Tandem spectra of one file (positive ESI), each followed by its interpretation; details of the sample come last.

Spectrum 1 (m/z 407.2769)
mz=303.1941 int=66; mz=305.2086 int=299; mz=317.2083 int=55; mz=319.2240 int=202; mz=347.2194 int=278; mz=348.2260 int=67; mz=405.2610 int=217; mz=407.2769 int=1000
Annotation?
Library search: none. Ranked ion formulas (unconfirmed): C24H39O5+ (score 0.63, explains 100%). If right, neutral C24H38O5, [M+H]+. Assuming C24H39O5+: fragment formulas: 347.2194 C21H31O4+, 319.2240 C20H31O3+, 317.2083 C20H29O3+, 305.2086 C19H29O3+, 303.1941 C19H27O3+. Retention time: 513 s.

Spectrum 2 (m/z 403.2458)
mz=138.1027 int=112; mz=210.1485 int=79; mz=259.2042 int=73 C18H27O+; mz=301.1775 int=486; mz=302.1812 int=99; mz=315.1930 int=259; mz=317.2198 int=95; mz=317.7214 int=59; mz=347.2198 int=137; mz=403.2456 int=1000 C22H36NaO5+ (precursor)
Identity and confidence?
Ion formula probably C22H36NaO5+. Confidence 0.51. Retention time: 532 s.

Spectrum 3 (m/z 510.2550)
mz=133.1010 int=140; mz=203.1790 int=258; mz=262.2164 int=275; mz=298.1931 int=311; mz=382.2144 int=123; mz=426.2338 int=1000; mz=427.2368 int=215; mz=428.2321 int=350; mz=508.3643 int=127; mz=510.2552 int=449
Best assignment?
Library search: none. No formula scored well. Fragments with one fitting formula: 133.1010 C10H13+. Retention time: 528 s.

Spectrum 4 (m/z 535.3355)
mz=172.1327 int=46 C9H18NO2+; mz=322.1991 int=626; mz=323.2024 int=112; mz=417.2721 int=70; mz=435.2831 int=72; mz=535.3351 int=1000 C27H48N2NaO7+ (precursor)
Identity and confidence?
Likely formula C27H48N2O7 ([M+Na]+, ion C27H48N2NaO7+). This ion alone may not settle the call. Confidence 0.90. Retention time: 554 s.

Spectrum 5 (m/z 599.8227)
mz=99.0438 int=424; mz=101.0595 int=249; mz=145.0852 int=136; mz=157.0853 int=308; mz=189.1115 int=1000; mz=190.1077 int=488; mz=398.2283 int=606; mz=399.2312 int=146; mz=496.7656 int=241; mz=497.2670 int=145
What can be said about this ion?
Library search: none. No formula scored well. Retention time: 585 s.

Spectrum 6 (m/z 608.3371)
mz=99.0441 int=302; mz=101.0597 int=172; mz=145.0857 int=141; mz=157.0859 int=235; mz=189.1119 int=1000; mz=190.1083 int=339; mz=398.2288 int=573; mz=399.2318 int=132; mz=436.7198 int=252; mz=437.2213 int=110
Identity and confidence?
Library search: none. No formula scored well. Fragments with one fitting formula: 157.0859 C8H13O3+, 145.0857 C7H13O3+, 101.0597 C5H9O2+, 99.0441 C5H7O2+. Retention time: 544 s.

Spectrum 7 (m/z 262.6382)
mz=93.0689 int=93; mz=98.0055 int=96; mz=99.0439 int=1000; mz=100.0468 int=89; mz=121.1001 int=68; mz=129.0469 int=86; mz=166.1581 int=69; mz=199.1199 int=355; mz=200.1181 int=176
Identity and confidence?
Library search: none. No formula scored well. Retention time: 594 s.

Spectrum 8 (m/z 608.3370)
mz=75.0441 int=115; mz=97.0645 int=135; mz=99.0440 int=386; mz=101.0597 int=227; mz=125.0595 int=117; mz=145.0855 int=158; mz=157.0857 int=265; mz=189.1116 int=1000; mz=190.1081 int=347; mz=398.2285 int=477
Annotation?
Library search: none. No formula scored well. Fragments with one fitting formula: 157.0857 C8H13O3+, 101.0597 C5H9O2+, 99.0440 C5H7O2+, 75.0441 C3H7O2+. Retention time: 551 s.

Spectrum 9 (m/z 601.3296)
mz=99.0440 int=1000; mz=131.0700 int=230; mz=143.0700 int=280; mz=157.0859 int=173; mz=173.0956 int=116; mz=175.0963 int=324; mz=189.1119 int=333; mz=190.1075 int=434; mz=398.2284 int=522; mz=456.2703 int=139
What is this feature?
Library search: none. No formula scored well. Fragments with one fitting formula: 157.0859 C8H13O3+, 143.0700 C7H11O3+, 99.0440 C5H7O2+. Retention time: 537 s.

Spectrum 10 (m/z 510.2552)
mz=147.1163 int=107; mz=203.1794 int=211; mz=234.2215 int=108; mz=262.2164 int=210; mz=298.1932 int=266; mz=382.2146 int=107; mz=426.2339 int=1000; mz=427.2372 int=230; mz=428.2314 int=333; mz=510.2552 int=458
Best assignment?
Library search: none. No formula scored well. Fragments with one fitting formula: 147.1163 C11H15+. Retention time: 525 s.

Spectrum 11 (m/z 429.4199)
mz=69.0701 int=45 C5H9+; mz=72.0807 int=173 C4H10N+; mz=81.0694 int=51 C6H9+; mz=95.0853 int=61 C7H11+; mz=107.0493 int=99; mz=107.0854 int=47 C8H11+; mz=140.1432 int=397 C9H18N+; mz=149.1330 int=48; mz=427.2125 int=68; mz=429.4208 int=1000 C29H53N2+ (precursor)
Annotation?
[M+H]+ of C29H52N2; a weak lead is CC(C)=CCNCCCCN(CC=C(C)C)CC1C(C)=CCC2C(C)(C)CCCC12C or something close to it. Confidence 0.53. Retention time: 535 s.
Ranked candidates for C29H52N2 [M+H]+: CC(C)=CCNCCCCN(CC=C(C)C)CC1C(C)=CCC2C(C)(C)CCCC12C (0.41) | other (0.59)

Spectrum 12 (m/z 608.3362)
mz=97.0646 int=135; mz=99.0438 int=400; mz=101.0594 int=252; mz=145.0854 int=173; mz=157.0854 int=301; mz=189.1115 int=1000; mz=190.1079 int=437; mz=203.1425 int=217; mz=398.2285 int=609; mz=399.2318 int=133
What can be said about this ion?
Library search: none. Ranked ion formulas (unconfirmed): C39H46NO5+ (score 0.11, explains 97%). Retention time: 592 s.

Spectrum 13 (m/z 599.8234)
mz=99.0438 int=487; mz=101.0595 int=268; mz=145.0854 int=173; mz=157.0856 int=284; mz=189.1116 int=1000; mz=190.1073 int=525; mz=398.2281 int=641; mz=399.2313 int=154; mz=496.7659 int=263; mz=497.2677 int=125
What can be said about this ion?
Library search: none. No formula scored well. Fragments with one fitting formula: 157.0856 C8H13O3+. Retention time: 587 s.

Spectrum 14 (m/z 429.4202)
mz=72.0809 int=178 C4H10N+; mz=81.0701 int=80 C6H9+; mz=95.0858 int=68 C7H11+; mz=99.0441 int=243; mz=140.1430 int=498 C9H18N+; mz=329.2350 int=182; mz=331.2325 int=64; mz=344.3309 int=62 C24H42N+ loss of C5H11N; mz=427.2701 int=110; mz=429.4206 int=1000 C29H53N2+ (precursor)
What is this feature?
[M+H]+ of C29H52N2; a weak lead is CC(C)=CCNCCCCN(CC=C(C)C)CC1C(C)=CCC2C(C)(C)CCCC12C or something close to it. Confidence 0.52. Retention time: 543 s.
Ranked candidates for C29H52N2 [M+H]+: CC(C)=CCNCCCCN(CC=C(C)C)CC1C(C)=CCC2C(C)(C)CCCC12C (0.39) | other (0.61)

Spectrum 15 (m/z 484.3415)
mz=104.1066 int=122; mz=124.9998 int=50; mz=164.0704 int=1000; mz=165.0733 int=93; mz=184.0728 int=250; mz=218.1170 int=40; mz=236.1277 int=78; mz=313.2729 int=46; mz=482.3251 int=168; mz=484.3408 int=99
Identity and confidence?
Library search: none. Ranked ion formulas (unconfirmed): C27H50NO4S+ (score 0.13, explains 94%); C23H51NO7P+ (score 0.09, explains 92%). Fragments with one fitting formula: 104.1066 C5H14NO+. Retention time: 557 s.

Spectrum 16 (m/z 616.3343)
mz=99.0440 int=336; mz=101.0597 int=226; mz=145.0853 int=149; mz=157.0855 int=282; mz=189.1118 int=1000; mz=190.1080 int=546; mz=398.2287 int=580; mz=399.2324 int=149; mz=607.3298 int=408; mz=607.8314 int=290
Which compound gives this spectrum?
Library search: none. No formula scored well. Fragments with one fitting formula: 101.0597 C5H9O2+, 99.0440 C5H7O2+. Retention time: 529 s.

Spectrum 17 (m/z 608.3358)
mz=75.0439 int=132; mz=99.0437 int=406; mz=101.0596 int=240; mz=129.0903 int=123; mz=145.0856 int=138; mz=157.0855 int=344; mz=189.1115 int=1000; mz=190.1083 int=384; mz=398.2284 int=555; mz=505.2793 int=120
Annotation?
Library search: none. No formula scored well. Fragments with one fitting formula: 101.0596 C5H9O2+, 75.0439 C3H7O2+. Retention time: 582 s.

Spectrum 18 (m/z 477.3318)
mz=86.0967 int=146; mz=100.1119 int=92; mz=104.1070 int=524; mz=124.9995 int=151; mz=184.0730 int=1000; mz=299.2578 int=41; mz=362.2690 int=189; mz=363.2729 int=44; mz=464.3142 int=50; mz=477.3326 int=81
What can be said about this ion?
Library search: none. No formula scored well. Fragments with one fitting formula: 104.1070 C5H14NO+, 100.1119 C6H14N+, 86.0967 C5H12N+. Retention time: 541 s.

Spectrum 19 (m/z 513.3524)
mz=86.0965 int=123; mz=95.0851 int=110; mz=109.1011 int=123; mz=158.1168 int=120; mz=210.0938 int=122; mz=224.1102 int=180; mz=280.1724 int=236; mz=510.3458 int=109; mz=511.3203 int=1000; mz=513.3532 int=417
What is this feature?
The ion is C27H49N2O7+. A better scan would help confirm this. Retention time: 560 s.

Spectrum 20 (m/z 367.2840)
mz=189.1115 int=22; mz=203.1791 int=20; mz=261.2216 int=28 C18H29O+; mz=349.2738 int=685 C22H37O3+ loss of H2O; mz=350.2772 int=171; mz=351.2805 int=27; mz=355.1913 int=24; mz=361.3580 int=59; mz=363.2535 int=31; mz=367.2845 int=1000 C22H39O4+ (precursor)
Best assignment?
Likely formula C22H38O4 ([M+H]+, ion C22H39O4+). Confidence 0.79. Retention time: 550 s.
Ranked candidates for C22H38O4 [M+H]+: CCC=CCC=CCC=CCCCCCCCC(=O)OCC(CO)CO (0.27) | CCC=CCC=CCC=CCCCCCCCC(=O)OC(CO)COC (0.11) | CCC=CCC=CCC=CCCCCCCCC(=O)OCC(O)COC (0.05) | other (0.57)

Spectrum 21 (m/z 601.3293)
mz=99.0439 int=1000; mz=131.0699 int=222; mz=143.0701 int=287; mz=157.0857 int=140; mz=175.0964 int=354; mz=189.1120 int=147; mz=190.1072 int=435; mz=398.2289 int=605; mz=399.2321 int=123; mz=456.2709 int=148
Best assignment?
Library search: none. No formula scored well. Fragments with one fitting formula: 157.0857 C8H13O3+, 143.0701 C7H11O3+. Retention time: 538 s.

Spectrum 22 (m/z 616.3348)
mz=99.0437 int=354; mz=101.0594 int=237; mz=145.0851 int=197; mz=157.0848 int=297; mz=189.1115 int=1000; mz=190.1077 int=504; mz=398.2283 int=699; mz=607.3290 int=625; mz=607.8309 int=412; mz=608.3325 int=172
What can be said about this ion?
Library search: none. No formula scored well. Retention time: 575 s.

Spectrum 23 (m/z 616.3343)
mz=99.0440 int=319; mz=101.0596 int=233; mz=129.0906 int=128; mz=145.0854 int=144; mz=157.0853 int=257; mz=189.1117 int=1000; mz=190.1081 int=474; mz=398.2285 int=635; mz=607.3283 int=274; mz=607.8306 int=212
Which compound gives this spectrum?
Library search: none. No formula scored well. Fragments with one fitting formula: 101.0596 C5H9O2+, 99.0440 C5H7O2+. Retention time: 530 s.

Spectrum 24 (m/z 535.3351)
mz=322.1990 int=662; mz=323.2032 int=111; mz=417.2737 int=97 C24H37N2O4+; mz=435.2827 int=77; mz=532.3307 int=39; mz=535.3356 int=1000 C27H48N2NaO7+ (precursor)
What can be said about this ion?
Likely formula C27H48N2O7 ([M+Na]+, ion C27H48N2NaO7+). This ion alone may not settle the call. Confidence 0.90. Retention time: 556 s.

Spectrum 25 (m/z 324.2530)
mz=81.0704 int=101 C6H9+; mz=95.0859 int=74 C7H11+; mz=109.1016 int=51 C8H13+; mz=126.0546 int=73 C6H8NO2+; mz=137.0596 int=88 C8H9O2+; mz=140.0706 int=111 C7H10NO2+; mz=166.0859 int=88 C9H12NO2+; mz=305.2115 int=69; mz=324.2533 int=1000 C19H34NO3+ (precursor)
What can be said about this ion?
Likely formula C19H33NO3 ([M+H]+, ion C19H34NO3+). Confidence 0.73. Retention time: 527 s.

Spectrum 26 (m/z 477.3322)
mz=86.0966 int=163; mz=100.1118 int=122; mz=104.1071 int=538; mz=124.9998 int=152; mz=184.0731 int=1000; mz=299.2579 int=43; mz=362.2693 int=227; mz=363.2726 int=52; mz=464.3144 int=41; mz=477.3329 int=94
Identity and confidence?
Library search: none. No formula scored well. Fragments with one fitting formula: 104.1071 C5H14NO+, 100.1118 C6H14N+, 86.0966 C5H12N+. Retention time: 543 s.

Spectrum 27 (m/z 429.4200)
mz=72.0812 int=197 C4H10N+; mz=81.0700 int=63 C6H9+; mz=95.0856 int=84 C7H11+; mz=107.0491 int=127; mz=107.0849 int=53 C8H11+; mz=135.1160 int=56 C10H15+; mz=140.1433 int=433 C9H18N+; mz=413.2690 int=60; mz=427.2124 int=109; mz=429.4205 int=1000 C29H53N2+ (precursor)
What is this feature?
[M+H]+ of C29H52N2; a weak lead is CC(C)=CCNCCCCN(CC=C(C)C)CC1C(C)=CCC2C(C)(C)CCCC12C or something close to it. Confidence 0.52. Retention time: 532 s.
Ranked candidates for C29H52N2 [M+H]+: CC(C)=CCNCCCCN(CC=C(C)C)CC1C(C)=CCC2C(C)(C)CCCC12C (0.41) | other (0.59)

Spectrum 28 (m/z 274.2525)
mz=92.0499 int=39 C6H6N+; mz=93.0577 int=38 C6H7N+•; mz=106.0655 int=58 C7H8N+; mz=190.1592 int=51 C13H20N+ loss of C6H12; mz=274.2531 int=1000 C19H32N+ (precursor)
What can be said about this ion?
Likely formula C19H31N ([M+H]+, ion C19H32N+). Class: Pyridines and derivatives. Confidence 0.86. Retention time: 520 s.
Ranked candidates for C19H31N [M+H]+: CCCCCC=CCCCCCCCc1cccnc1 (in silico) (0.13) | other (0.87)

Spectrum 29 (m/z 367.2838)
mz=71.0492 int=436 C4H7O+; mz=93.0698 int=508 C7H9+; mz=95.0854 int=1000 C7H11+; mz=107.0853 int=302 C8H11+; mz=109.1011 int=731 C8H13+; mz=111.0802 int=357 C7H11O+; mz=119.0854 int=334 C9H11+; mz=133.1010 int=289 C10H13+; mz=135.1165 int=609 C10H15+; mz=367.2847 int=310 C22H39O4+ (precursor)
What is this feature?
Likely formula C22H38O4 ([M+H]+, ion C22H39O4+). Confidence 0.83. Retention time: 554 s.

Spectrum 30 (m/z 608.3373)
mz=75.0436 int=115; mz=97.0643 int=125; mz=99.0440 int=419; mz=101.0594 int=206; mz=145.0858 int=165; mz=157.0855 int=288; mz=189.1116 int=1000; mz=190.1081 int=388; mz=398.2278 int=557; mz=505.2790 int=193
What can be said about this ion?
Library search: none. No formula scored well. Fragments with one fitting formula: 145.0858 C7H13O3+, 99.0440 C5H7O2+, 75.0436 C3H7O2+. Retention time: 580 s.

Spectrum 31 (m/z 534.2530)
mz=412.2380 int=26; mz=448.2168 int=260 C20H34NO10+ loss of C4H6O2; mz=449.2206 int=67; mz=450.2142 int=90; mz=534.2532 int=1000 C24H40NO12+ (precursor)
Annotation?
Ion formula probably C24H40NO12+. This ion alone may not settle the call. Confidence 0.63. Retention time: 518 s.

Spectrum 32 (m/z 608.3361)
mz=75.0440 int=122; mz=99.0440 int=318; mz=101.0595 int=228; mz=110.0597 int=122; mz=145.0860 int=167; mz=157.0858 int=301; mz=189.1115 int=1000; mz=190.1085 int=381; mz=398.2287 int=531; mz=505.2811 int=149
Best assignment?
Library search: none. No formula scored well. Fragments with one fitting formula: 157.0858 C8H13O3+, 145.0860 C7H13O3+, 99.0440 C5H7O2+, 75.0440 C3H7O2+. Retention time: 579 s.

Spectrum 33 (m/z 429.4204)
mz=72.0810 int=225 C4H10N+; mz=95.0853 int=77 C7H11+; mz=99.0439 int=258; mz=140.1430 int=477 C9H18N+; mz=149.1324 int=61 C11H17+; mz=329.2361 int=169; mz=331.2343 int=60; mz=344.3321 int=52 C24H42N+ loss of C5H11N; mz=427.2725 int=120; mz=429.4206 int=1000 C29H53N2+ (precursor)
Which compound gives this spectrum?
[M+H]+ of C29H52N2; a weak lead is CC(C)=CCNCCCCN(CC=C(C)C)CC1C(C)=CCC2C(C)(C)CCCC12C or something close to it. Confidence 0.52. Retention time: 541 s.
Ranked candidates for C29H52N2 [M+H]+: CC(C)=CCNCCCCN(CC=C(C)C)CC1C(C)=CCC2C(C)(C)CCCC12C (0.39) | other (0.61)

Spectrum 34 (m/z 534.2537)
mz=412.2397 int=27; mz=448.2165 int=248 C20H34NO10+ loss of C4H6O2; mz=449.2189 int=65; mz=450.2147 int=108; mz=534.2530 int=1000 C24H40NO12+ (precursor)
Best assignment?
Ion formula probably C24H40NO12+. This ion alone may not settle the call. Confidence 0.59. Retention time: 521 s.

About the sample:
Sample origin: Discodermia (sponge)
Extract: dichloromethane-methanol (1:1)
Setting: Solomon Islands
Material: frozen sponge tissue
Method: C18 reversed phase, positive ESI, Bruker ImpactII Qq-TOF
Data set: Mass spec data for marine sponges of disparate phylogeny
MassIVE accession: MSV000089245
